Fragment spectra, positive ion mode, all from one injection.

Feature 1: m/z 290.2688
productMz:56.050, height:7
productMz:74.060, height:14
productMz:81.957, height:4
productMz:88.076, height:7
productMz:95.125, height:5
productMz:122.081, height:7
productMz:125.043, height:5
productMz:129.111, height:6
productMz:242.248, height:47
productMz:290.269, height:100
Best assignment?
Tentatively N,N-bis(2-hydroxyethyl)dodecan-1-amine oxide, CCCCCCCCCCCC[N+]([O-])(CCO)CCO or a related isomer (C16H35NO3, [M+H]+). Class: Organonitrogen compounds. Confidence 0.66. It comes off at 11.9 min.
Annotated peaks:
290.269 = precursor
242.248 = C15H32NO+ (loss of CH4O2)
122.081 = C4H12NO3+ (loss of C12H24)
88.076 = C4H10NO+
74.060 = C3H8NO+
56.050 = C3H6N+
Chance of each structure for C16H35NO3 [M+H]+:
N,N-bis(2-hydroxyethyl)dodecan-1-amine oxide, CCCCCCCCCCCC[N+]([O-])(CCO)CCO: 0.66
none of these: 0.34

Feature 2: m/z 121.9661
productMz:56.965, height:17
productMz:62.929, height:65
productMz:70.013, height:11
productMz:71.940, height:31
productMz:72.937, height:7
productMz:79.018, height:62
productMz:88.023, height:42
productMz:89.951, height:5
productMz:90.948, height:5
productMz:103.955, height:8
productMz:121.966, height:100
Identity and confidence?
Reads as inorganic or metal-containing ion. This scan alone may not settle the call. Confidence 0.78. It comes off at 11.9 min.

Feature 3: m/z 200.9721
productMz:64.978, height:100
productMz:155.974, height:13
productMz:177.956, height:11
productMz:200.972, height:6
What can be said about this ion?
Reads as inorganic or metal-containing ion. This scan alone may not settle the call. Confidence 0.78. It comes off at 11.9 min.

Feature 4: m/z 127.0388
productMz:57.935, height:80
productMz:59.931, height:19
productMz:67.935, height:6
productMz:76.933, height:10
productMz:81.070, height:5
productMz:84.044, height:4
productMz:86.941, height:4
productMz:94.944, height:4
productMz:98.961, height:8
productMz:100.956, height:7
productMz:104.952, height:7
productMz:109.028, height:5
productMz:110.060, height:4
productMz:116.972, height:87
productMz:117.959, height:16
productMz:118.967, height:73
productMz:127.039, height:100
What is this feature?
Reads as inorganic or metal-containing ion. Confidence 0.80. It comes off at 11.9 min.

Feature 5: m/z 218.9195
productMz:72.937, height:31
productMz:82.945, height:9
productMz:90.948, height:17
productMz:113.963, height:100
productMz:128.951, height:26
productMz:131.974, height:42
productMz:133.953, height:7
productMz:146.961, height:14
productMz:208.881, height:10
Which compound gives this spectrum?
Reads as inorganic or metal-containing ion. Confidence 0.80. It comes off at 11.9 min.

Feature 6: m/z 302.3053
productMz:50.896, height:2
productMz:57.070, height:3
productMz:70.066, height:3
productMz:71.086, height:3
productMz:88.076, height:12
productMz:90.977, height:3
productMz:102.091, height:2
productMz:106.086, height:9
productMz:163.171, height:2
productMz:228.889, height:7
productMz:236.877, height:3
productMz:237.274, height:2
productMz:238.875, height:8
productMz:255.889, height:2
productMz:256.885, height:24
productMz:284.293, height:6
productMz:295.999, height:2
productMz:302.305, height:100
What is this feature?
Ion formula C18H40NO2+; adduct and structure open. It comes off at 12.0 min.

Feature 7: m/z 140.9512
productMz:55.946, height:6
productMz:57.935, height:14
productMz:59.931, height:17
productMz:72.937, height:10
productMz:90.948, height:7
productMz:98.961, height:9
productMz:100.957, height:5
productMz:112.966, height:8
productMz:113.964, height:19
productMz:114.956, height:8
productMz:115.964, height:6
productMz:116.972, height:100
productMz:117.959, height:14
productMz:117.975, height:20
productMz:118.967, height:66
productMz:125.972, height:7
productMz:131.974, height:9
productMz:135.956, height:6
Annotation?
Reads as inorganic or metal-containing ion. Confidence 0.80. It comes off at 12.0 min.

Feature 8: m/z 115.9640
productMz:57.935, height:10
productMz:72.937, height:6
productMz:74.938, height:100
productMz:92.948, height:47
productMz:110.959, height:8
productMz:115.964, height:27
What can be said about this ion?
Reads as inorganic or metal-containing ion. Confidence 0.80. It comes off at 12.0 min.

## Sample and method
Acquired on: Q Exactive
Run type: blank
Method: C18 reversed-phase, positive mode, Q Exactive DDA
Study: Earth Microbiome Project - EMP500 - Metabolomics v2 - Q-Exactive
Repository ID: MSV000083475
